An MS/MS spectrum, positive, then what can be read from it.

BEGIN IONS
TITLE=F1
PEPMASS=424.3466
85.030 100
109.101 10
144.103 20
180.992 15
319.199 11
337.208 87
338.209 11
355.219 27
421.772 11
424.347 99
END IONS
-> The ion is C25H46NO4+. This scan alone may not settle the call. Retention time: 6.9 min.

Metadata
Species: Homo sapiens
Acquired on: maXis
Preparation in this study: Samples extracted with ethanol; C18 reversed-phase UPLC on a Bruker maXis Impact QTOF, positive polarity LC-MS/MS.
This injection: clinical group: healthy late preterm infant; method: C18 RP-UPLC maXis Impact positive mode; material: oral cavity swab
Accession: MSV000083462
